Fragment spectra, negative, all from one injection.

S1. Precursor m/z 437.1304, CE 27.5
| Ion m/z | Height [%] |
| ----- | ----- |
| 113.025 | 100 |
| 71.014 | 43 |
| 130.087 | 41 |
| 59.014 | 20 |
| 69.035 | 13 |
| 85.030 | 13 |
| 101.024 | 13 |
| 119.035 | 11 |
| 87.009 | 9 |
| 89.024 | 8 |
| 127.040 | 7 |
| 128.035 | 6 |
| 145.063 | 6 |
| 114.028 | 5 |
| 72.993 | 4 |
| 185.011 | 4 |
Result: Tentative composition C17H25O13-.
Peak formulas, by exact mass: 59.014 = C2H3O2- | 69.035 = C4H5O- | 71.014 = C3H3O2- | 72.993 = C2HO3- | 85.030 = C4H5O2- | 87.009 = C3H3O3- | 89.024 = C3H5O3- | 101.024 = C4H5O3- | 113.025 = C5H5O3- | 119.035 = C4H7O4- | 127.040 = C6H7O3-

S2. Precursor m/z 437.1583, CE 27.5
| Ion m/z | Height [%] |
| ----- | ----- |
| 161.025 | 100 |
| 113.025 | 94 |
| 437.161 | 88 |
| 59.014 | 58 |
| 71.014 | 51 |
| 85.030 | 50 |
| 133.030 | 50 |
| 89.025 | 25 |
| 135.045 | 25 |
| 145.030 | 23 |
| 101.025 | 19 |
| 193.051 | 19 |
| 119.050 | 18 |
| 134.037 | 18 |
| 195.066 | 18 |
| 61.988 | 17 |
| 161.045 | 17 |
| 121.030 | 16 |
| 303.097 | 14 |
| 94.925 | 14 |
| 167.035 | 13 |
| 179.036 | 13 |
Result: Fragments with one fitting formula: 113.025 C5H5O3-, 101.025 C4H5O3-, 89.025 C3H5O3-, 85.030 C4H5O2-, 71.014 C3H3O2-, 59.014 C2H3O2-. Commonly read as 113.025 (hexuronic acid or hexose fragment), 89.025 (lactate), though other structures fit. Ranked ion formulas (unconfirmed): C19H30ClO9- 0.11.

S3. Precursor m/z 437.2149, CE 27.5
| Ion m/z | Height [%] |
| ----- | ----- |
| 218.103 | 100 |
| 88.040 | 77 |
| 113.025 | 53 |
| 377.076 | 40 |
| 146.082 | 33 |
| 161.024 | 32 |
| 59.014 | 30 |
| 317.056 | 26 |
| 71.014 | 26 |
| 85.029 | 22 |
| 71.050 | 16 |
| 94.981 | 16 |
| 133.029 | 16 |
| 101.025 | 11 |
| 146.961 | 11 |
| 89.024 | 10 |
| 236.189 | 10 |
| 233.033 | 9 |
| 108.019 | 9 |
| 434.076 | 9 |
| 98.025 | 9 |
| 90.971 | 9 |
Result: Tentative composition C18H33N2O10-.
Peak formulas, by exact mass: 59.014 = C2H3O2- | 71.014 = C3H3O2- | 71.050 = C4H7O- | 85.029 = C4H5O2- | 88.040 = C3H6NO2- | 89.024 = C3H5O3- | 98.025 = C4H4NO2- | 101.025 = C4H5O3- | 113.025 = C5H5O3- | 133.029 = C8H5O2- | 146.082 = C6H12NO3- | 161.024 = C9H5O3- | 218.103 = C9H16NO5-

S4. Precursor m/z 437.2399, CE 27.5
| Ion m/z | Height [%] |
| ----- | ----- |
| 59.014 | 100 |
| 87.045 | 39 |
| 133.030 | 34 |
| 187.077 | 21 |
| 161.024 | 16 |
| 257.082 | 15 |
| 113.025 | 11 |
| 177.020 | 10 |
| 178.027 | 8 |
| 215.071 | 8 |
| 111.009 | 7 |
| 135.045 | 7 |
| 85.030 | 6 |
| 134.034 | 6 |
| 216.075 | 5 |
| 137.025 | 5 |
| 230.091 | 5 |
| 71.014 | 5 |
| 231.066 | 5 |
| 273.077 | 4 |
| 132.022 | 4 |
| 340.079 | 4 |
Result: Fragments with one fitting formula: 113.025 C5H5O3-, 111.009 C5H3O3-, 87.045 C4H7O2-, 85.030 C4H5O2-, 59.014 C2H3O2-. Ranked ion formulas (unconfirmed): C21H33N4O6- 0.08.

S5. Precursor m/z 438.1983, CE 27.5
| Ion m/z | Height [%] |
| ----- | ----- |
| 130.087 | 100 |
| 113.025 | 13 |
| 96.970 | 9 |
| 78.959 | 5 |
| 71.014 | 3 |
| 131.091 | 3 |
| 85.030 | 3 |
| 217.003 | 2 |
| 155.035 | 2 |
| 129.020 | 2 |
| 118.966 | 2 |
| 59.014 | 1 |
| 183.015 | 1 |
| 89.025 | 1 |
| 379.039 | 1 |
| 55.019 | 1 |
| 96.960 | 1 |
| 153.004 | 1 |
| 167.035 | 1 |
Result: Tentative composition C18H32NO11-.
Possible structures for C18H33NO11 [M-H]- (probability): CC(C)CC(NC1OC(C)C(OC2OC(CO)C(O)C(O)C2O)C(O)C1O)C(=O)O 0.10 | other 0.90
Peak formulas, by exact mass: 113.025 = C5H5O3- | 130.087 = C6H12NO2-

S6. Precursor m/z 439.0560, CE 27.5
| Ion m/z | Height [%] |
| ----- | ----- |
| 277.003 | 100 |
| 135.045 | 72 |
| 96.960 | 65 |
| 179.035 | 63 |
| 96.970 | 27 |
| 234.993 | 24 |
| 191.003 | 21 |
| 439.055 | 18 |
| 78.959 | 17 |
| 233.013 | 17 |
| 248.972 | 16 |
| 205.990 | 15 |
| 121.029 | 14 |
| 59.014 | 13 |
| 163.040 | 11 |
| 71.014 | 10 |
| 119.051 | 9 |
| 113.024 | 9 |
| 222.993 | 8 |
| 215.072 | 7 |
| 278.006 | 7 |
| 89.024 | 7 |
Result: Tentative composition C15H19O13S-.
Peak formulas, by exact mass: 59.014 = C2H3O2- | 71.014 = C3H3O2- | 89.024 = C3H5O3- | 96.960 = HO4S- | 113.024 = C5H5O3- | 119.051 = C8H7O- | 121.029 = C7H5O2- | 135.045 = C8H7O2- | 163.040 = C9H7O3- | 179.035 = C9H7O4- | 191.003 = C6H7O5S- | 205.990 = C6H6O6S-• | 215.072 = C13H11O3- | 222.993 = C6H7O7S- | 233.013 = C8H9O6S- | 234.993 = C7H7O7S- | 248.972 = C7H5O8S- loss of C8H14O5 | 277.003 = C9H9O8S- loss of C6H10O5 | 439.055 = C15H19O13S- (precursor)

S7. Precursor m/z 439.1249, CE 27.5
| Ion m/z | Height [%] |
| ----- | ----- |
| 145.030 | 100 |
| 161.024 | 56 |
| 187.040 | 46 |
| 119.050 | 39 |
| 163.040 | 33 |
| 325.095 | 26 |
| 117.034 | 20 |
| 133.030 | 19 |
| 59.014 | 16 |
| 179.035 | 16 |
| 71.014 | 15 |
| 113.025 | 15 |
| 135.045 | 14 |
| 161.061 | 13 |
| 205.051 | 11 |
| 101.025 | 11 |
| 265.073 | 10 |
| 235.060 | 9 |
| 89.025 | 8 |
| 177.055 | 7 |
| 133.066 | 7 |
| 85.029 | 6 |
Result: C20H23O11-; most likely C20H24O11 as [M-H]-. No structure assigned.
Peak formulas, by exact mass: 59.014 = C2H3O2- | 71.014 = C3H3O2- | 85.029 = C4H5O2- | 89.025 = C3H5O3- | 101.025 = C4H5O3- | 113.025 = C5H5O3- | 117.034 = C8H5O- | 119.050 = C8H7O- | 133.030 = C8H5O2- | 133.066 = C9H9O- | 135.045 = C8H7O2- | 145.030 = C9H5O2- | 161.024 = C9H5O3- | 161.061 = C10H9O2- | 163.040 = C9H7O3- | 179.035 = C9H7O4- | 187.040 = C11H7O3- | 205.051 = C11H9O4- | 265.073 = C13H13O6- loss of C7H10O5

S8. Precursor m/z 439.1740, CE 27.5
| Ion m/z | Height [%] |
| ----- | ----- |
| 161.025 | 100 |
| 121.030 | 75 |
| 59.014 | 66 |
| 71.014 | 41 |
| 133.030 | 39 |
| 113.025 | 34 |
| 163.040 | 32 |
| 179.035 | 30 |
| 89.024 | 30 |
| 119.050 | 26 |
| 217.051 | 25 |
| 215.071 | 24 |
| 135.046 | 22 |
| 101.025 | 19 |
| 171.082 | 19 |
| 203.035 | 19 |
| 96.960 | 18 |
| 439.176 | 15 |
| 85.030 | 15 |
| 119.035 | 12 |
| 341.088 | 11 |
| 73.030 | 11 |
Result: Fragments with one fitting formula: 113.025 C5H5O3-, 101.025 C4H5O3-, 89.024 C3H5O3-, 85.030 C4H5O2-, 73.030 C3H5O2-, 71.014 C3H3O2-, 59.014 C2H3O2-. Commonly read as 113.025 (hexuronic acid or hexose fragment), 89.024 (lactate), though other structures fit.

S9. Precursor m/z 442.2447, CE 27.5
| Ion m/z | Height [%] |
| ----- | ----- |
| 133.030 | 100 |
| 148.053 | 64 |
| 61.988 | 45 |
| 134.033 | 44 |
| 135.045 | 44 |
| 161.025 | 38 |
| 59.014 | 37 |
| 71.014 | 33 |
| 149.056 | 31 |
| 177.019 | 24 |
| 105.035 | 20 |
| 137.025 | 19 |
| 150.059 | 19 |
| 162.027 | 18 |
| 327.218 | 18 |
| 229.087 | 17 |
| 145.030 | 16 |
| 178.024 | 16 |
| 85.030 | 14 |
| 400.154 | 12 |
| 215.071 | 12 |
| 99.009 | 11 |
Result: Fragments with one fitting formula: 99.009 C4H3O3-, 85.030 C4H5O2-, 71.014 C3H3O2-, 59.014 C2H3O2-.

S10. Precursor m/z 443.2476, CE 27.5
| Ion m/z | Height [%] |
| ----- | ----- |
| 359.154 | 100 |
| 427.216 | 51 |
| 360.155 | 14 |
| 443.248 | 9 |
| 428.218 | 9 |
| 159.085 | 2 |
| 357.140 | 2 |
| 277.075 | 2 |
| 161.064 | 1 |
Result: Ranked ion formulas (unconfirmed): C23H39O6S- 0.87. Top candidate: [M-H]- of C23H40O6S. Under C23H39O6S-: main product ions: 427.216 C22H35O6S-, 359.154 C17H27O6S-.

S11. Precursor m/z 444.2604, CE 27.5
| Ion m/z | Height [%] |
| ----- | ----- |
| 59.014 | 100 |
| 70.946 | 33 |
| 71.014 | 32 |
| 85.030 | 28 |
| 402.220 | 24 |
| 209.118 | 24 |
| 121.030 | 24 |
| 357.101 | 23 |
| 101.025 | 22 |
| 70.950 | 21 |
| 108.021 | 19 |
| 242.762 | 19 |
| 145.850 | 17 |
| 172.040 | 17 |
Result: Tentative composition C22H38NO8-.
Peak formulas, by exact mass: 59.014 = C2H3O2- | 71.014 = C3H3O2- | 85.030 = C4H5O2- | 101.025 = C4H5O3- | 121.030 = C7H5O2- | 172.040 = C10H6NO2- | 209.118 = C12H17O3-

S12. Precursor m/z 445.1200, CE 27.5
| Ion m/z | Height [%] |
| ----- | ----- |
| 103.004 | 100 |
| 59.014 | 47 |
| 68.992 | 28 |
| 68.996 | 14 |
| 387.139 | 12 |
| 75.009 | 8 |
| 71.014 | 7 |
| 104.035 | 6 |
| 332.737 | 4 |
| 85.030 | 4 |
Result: Fragments with one fitting formula: 104.035 C3H6NO3-, 103.004 C3H3O4-, 75.009 C2H3O3-, 71.014 C3H3O2-, 59.014 C2H3O2-.

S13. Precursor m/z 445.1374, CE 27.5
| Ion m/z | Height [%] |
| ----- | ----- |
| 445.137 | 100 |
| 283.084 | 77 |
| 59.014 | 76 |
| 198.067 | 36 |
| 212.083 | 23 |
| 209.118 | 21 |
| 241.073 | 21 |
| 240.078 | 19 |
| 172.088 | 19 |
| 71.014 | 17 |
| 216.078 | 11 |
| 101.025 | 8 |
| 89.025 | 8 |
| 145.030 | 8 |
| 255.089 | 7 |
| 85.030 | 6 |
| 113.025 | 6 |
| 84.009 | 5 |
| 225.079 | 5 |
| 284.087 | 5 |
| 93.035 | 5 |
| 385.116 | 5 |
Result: Fragments with one fitting formula: 172.088 C10H10N3-, 113.025 C5H5O3-, 101.025 C4H5O3-, 93.035 C6H5O-, 89.025 C3H5O3-, 85.030 C4H5O2-, 84.009 C3H2NO2-, 71.014 C3H3O2-, 59.014 C2H3O2-. Ranked ion formulas (unconfirmed): C21H25N4O3S2- 0.48.

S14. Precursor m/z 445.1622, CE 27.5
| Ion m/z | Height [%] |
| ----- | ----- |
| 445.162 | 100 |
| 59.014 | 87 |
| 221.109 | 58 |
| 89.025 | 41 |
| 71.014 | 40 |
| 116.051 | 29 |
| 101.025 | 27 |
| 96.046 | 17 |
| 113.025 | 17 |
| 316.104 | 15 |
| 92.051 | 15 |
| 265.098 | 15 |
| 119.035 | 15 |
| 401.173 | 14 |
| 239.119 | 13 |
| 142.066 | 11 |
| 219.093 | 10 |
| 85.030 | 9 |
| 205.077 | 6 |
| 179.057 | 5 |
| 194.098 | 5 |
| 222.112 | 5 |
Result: Tentative composition C22H25N2O8-.
Peak formulas, by exact mass: 59.014 = C2H3O2- | 71.014 = C3H3O2- | 85.030 = C4H5O2- | 89.025 = C3H5O3- | 92.051 = C6H6N- | 96.046 = C5H6NO- | 101.025 = C4H5O3- | 113.025 = C5H5O3- | 116.051 = C8H6N- | 119.035 = C4H7O4- | 142.066 = C10H8N- | 179.057 = C6H11O6- | 194.098 = C14H12N- | 205.077 = C14H9N2- | 219.093 = C15H11N2- | 221.109 = C15H13N2- | 239.119 = C15H15N2O- | 265.098 = C16H13N2O2- loss of C6H12O6 | 316.104 = C13H18NO8- loss of C9H7N | 401.173 = C21H25N2O6- loss of CO2 | 445.162 = C22H25N2O8- (precursor)

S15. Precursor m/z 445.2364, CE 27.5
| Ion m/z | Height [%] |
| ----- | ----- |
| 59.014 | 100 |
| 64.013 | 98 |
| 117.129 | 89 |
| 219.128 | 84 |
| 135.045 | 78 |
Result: Tentative composition C25H29N6O2-.
Peak formulas, by exact mass: 59.014 = C2H3O2- | 117.129 = C7H17O- | 135.045 = C6H5N3O-• | 219.128 = C13H17NO2-•

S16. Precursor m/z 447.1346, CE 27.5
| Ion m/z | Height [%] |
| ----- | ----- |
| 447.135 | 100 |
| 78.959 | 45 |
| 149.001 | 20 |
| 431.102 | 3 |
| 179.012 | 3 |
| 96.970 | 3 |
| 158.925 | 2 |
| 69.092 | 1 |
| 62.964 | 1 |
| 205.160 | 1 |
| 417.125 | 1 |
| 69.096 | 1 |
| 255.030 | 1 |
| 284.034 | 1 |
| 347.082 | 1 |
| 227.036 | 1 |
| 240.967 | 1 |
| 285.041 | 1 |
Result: Tentative composition C19H29O8P2-.
Possible structures for C19H30O8P2 [M-H]- (probability): CC(C)(C)c1ccc(OP2(=O)OCC3(COP(=O)(O)OC3)CO2)c(C(C)(C)C)c1 0.47 | other 0.53
Peak formulas, by exact mass: 78.959 = O3P- | 96.970 = H2O4P- | 149.001 = C4H6O4P- | 179.012 = C5H8O5P- | 447.135 = C19H29O8P2- (precursor)

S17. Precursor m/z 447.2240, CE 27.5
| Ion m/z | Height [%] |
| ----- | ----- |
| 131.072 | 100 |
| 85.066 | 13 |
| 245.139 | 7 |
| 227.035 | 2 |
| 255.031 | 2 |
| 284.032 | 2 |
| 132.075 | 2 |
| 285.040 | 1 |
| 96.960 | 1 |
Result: Tentative composition C21H35O10-.
Peak formulas, by exact mass: 85.066 = C5H9O- | 131.072 = C6H11O3- | 245.139 = C12H21O5-

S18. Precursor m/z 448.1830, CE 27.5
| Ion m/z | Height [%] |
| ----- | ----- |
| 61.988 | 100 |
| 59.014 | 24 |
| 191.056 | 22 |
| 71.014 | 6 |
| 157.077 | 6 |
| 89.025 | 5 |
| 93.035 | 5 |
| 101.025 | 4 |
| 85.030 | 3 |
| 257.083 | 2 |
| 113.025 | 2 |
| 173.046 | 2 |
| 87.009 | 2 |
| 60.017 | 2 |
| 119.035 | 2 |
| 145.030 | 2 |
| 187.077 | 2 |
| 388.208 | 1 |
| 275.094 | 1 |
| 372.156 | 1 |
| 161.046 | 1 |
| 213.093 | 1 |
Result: Fragments with one fitting formula: 157.077 C10H9N2-, 71.014 C3H3O2-, 59.014 C2H3O2-.

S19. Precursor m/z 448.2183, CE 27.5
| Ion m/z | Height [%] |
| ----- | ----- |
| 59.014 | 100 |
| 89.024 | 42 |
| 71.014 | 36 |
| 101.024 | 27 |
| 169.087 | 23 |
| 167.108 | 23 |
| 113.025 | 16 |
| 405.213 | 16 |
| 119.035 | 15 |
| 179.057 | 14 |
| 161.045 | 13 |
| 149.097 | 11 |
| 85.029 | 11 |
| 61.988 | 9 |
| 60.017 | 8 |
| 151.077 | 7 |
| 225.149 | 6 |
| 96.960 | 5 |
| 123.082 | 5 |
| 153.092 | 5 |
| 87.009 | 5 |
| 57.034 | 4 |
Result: Tentative composition C20H34NO10-.
Peak formulas, by exact mass: 57.034 = C3H5O- | 59.014 = C2H3O2- | 71.014 = C3H3O2- | 85.029 = C4H5O2- | 87.009 = C3H3O3- | 89.024 = C3H5O3- | 101.024 = C4H5O3- | 113.025 = C5H5O3- | 119.035 = C4H7O4- | 123.082 = C8H11O- | 149.097 = C10H13O- | 151.077 = C9H11O2- | 153.092 = C9H13O2- | 161.045 = C6H9O5- | 167.108 = C10H15O2- | 169.087 = C9H13O3- | 179.057 = C6H11O6- | 225.149 = C13H21O3- | 405.213 = C19H33O9- loss of HNCO

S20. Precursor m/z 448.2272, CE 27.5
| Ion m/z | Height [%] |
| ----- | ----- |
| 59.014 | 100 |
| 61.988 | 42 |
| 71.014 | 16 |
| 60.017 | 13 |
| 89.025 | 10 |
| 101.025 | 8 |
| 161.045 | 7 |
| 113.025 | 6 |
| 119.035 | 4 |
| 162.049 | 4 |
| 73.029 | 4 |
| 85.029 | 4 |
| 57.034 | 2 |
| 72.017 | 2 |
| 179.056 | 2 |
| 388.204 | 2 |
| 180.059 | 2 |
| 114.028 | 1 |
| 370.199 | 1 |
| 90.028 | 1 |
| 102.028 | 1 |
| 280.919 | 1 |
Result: Fragments with one fitting formula: 113.025 C5H5O3-, 101.025 C4H5O3-, 89.025 C3H5O3-, 71.014 C3H3O2-, 59.014 C2H3O2-.

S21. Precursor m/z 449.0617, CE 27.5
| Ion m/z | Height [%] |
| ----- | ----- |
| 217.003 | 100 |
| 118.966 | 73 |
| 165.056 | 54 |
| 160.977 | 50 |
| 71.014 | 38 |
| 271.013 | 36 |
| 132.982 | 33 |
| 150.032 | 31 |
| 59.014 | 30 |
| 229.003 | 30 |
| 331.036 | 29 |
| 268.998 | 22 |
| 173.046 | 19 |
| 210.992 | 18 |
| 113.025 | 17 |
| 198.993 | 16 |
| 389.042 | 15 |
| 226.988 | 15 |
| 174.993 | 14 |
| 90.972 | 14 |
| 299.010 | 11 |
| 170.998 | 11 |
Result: Mass differences fit C2H4O2 to 389.042, C6H12O6 to 268.998. Fragments with one fitting formula: 113.025 C5H5O3-, 71.014 C3H3O2-, 59.014 C2H3O2-. Commonly read as 113.025 (hexuronic acid or hexose fragment), though other structures fit.

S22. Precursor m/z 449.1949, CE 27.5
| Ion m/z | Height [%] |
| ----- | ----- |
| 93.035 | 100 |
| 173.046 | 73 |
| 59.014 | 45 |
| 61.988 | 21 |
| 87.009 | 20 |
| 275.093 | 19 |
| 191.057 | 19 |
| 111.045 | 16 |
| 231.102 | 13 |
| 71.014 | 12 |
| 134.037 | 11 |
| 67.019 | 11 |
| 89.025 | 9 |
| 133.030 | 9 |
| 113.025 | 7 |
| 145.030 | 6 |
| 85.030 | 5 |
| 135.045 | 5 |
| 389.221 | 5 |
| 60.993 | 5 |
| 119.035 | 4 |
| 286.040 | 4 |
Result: Fragments with one fitting formula: 113.025 C5H5O3-, 111.045 C6H7O2-, 93.035 C6H5O-, 89.025 C3H5O3-, 87.009 C3H3O3-, 85.030 C4H5O2-, 71.014 C3H3O2-, 67.019 C4H3O-, 59.014 C2H3O2-. Commonly read as 93.035 (phenolate), though other structures fit.

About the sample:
Organism listed for the study: Lygodium japonicum
Instrument: Q Exactive
Project: Reference metabolome of Lygodium japonicum, several tissues, redundant spectra removed
